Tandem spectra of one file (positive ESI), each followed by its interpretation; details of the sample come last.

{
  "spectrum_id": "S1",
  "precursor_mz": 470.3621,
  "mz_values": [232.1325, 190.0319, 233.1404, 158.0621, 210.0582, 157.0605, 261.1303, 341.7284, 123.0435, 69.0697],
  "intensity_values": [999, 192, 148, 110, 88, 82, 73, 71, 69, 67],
  "annotation": ["C14H18NO2+", "", "C14H19NO2+•", "", "", "", "", "", "C7H7O2+", "C5H9+"]
}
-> Tentative composition C30H48NO3+. Estimated probability 0.66. It comes off at 10.7 min.

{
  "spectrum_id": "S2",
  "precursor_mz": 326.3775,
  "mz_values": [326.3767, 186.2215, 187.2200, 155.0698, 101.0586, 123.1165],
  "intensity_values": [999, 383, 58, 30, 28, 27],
  "annotation": ["C22H48N+ precursor", "C12H28N+", "", "", "", ""]
}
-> Tentatively Didecyl-dimethylammonium, CCCCCCCCCC[N+](C)(C)CCCCCCCCCC or a related isomer (C22H48N, [M]+). Class: Organonitrogen compounds. Estimated probability 0.68. It comes off at 10.9 min.
Possible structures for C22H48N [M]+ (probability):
Didecyl-dimethylammonium, CCCCCCCCCC[N+](C)(C)CCCCCCCCCC: 0.68
other: 0.32

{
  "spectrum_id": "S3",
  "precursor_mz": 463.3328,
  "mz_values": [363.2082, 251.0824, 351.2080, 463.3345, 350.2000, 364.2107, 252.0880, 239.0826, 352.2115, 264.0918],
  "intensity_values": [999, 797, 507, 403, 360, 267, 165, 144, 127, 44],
  "annotation": ["C23H27N2O2+", "C15H11N2O2+", "C22H27N2O2+", "C30H43N2O2+ precursor", "C22H26N2O2+•", "", "", "", "", ""]
}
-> Likely formula C30H42N2O2 ([M+H]+, ion C30H43N2O2+). Class: Anthracenes. Estimated probability 0.92. It comes off at 10.9 min.
Possible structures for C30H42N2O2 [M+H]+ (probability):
1,4-bis(2-ethylhexylamino)anthracene-9,10-dione, CCCCC(CC)CNc1ccc(NCC(CC)CCCC)c2c1C(=O)c1ccccc1C2=O: 0.18
1,4-bis(octylamino)anthracene-9,10-dione, CCCCCCCCNc1ccc(NCCCCCCCC)c2c1C(=O)c1ccccc1C2=O: 0.15
other: 0.67

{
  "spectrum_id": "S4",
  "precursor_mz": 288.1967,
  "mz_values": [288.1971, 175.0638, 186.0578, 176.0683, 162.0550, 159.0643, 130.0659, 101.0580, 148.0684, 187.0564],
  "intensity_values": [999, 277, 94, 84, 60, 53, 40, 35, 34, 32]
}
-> Composition C18H26NO2+; not identified further. This scan alone may not settle the call. It comes off at 10.9 min.

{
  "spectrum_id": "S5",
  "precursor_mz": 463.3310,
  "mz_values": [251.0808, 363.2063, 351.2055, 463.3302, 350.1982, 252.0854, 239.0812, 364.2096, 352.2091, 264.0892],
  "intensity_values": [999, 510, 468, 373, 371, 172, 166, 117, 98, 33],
  "annotation": ["C15H11N2O2+", "C23H27N2O2+", "C22H27N2O2+", "C30H43N2O2+ precursor", "C22H26N2O2+•", "", "C14H11N2O2+", "", "", ""]
}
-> Tentatively 1,4-bis(octylamino)anthracene-9,10-dione, CCCCCCCCNc1ccc(NCCCCCCCC)c2c1C(=O)c1ccccc1C2=O or a related isomer (C30H42N2O2, [M+H]+). Class: Anthracenes. Estimated probability 0.52. It comes off at 10.9 min.
Possible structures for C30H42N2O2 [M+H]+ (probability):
1,4-bis(octylamino)anthracene-9,10-dione, CCCCCCCCNc1ccc(NCCCCCCCC)c2c1C(=O)c1ccccc1C2=O: 0.26
1,4-bis(2-ethylhexylamino)anthracene-9,10-dione, CCCCC(CC)CNc1ccc(NCC(CC)CCCC)c2c1C(=O)c1ccccc1C2=O: 0.26
other: 0.48

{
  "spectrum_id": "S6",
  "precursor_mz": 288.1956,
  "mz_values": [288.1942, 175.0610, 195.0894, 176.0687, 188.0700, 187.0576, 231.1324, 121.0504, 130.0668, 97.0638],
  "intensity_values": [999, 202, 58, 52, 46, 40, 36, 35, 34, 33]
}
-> Composition C18H26NO2+; not identified further. It comes off at 10.9 min.

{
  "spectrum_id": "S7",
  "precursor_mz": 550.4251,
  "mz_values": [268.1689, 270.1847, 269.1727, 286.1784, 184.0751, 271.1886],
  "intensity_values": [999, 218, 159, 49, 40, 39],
  "annotation": ["C18H22NO+", "C18H24NO+", "", "", "", ""]
}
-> Tentative composition C36H56NO3+. Estimated probability 0.69. It comes off at 11.0 min.

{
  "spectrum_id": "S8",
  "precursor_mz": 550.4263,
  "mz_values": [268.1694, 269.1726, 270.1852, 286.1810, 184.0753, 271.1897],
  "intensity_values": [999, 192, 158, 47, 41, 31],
  "annotation": ["C18H22NO+", "", "C18H24NO+", "C18H24NO2+", "C12H10NO+", ""]
}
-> Tentative composition C36H56NO3+. Estimated probability 0.69. It comes off at 11.0 min.

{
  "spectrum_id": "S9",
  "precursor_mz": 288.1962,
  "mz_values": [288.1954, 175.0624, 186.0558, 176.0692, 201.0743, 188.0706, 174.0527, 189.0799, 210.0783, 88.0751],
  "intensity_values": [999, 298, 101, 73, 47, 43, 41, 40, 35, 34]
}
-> Composition C18H26NO2+; not identified further. This scan alone may not settle the call. It comes off at 11.0 min.

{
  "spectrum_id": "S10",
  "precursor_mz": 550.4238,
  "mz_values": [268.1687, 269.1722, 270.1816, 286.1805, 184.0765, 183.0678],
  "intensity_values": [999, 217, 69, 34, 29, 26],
  "annotation": ["C18H22NO+", "", "", "", "", ""]
}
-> Tentative composition C36H56NO3+. Estimated probability 0.69. It comes off at 11.0 min.

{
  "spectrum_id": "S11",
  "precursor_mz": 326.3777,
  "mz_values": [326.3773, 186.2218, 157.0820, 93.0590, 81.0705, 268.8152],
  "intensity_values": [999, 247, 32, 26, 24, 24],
  "annotation": ["C22H48N+ precursor", "C12H28N+", "", "", "", ""]
}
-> [M]+ of C22H48N; probably Didecyl-dimethylammonium, CCCCCCCCCC[N+](C)(C)CCCCCCCCCC or a near isomer. Class: Organonitrogen compounds. Estimated probability 0.86. It comes off at 11.0 min.
Possible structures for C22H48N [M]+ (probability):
Didecyl-dimethylammonium, CCCCCCCCCC[N+](C)(C)CCCCCCCCCC: 0.86
other: 0.14

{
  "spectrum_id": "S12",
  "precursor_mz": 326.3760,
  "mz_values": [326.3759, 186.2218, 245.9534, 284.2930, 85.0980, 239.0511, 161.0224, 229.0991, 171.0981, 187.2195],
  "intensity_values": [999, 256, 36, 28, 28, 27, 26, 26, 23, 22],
  "annotation": ["C22H48N+ precursor", "C12H28N+", "", "", "", "", "", "", "", ""]
}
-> [M]+ of C22H48N; probably Didecyl-dimethylammonium, CCCCCCCCCC[N+](C)(C)CCCCCCCCCC or a near isomer. Class: Organonitrogen compounds. This scan alone may not settle the call. Estimated probability 0.80. It comes off at 11.0 min.
Possible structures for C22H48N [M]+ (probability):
Didecyl-dimethylammonium, CCCCCCCCCC[N+](C)(C)CCCCCCCCCC: 0.80
other: 0.20

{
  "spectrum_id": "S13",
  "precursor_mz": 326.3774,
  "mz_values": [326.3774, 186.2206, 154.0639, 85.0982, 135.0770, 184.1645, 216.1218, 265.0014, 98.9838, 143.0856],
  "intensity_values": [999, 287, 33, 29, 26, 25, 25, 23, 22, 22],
  "annotation": ["C22H48N+ precursor", "C12H28N+", "", "", "", "", "", "", "", ""]
}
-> Tentatively Didecyl-dimethylammonium, CCCCCCCCCC[N+](C)(C)CCCCCCCCCC or a related isomer (C22H48N, [M]+). Class: Organonitrogen compounds. Estimated probability 0.62. It comes off at 11.3 min.
Possible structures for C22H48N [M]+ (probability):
Didecyl-dimethylammonium, CCCCCCCCCC[N+](C)(C)CCCCCCCCCC: 0.62
other: 0.38

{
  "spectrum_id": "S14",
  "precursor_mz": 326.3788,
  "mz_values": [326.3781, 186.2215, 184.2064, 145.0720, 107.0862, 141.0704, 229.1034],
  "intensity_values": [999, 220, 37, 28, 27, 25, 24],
  "annotation": ["C22H48N+ precursor", "C12H28N+", "C12H26N+", "", "", "", ""]
}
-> Tentatively Didecyl-dimethylammonium, CCCCCCCCCC[N+](C)(C)CCCCCCCCCC or a related isomer (C22H48N, [M]+). Class: Organonitrogen compounds. Estimated probability 0.62. It comes off at 11.6 min.
Possible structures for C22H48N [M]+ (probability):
Didecyl-dimethylammonium, CCCCCCCCCC[N+](C)(C)CCCCCCCCCC: 0.62
other: 0.38

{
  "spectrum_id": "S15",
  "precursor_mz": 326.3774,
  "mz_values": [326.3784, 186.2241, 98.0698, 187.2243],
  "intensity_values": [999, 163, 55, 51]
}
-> Tentative composition C22H48N+. It comes off at 11.7 min.

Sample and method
Sample origin: Pseudomonas aeruginosa
Acquired on: impact
Time: 72 h
Medium: Winstanley artificial sputum medium
Setting: static 24-well plate, 37 C
Strain: PAO1
Porcine gastric mucin % w/v: 0.5
Study: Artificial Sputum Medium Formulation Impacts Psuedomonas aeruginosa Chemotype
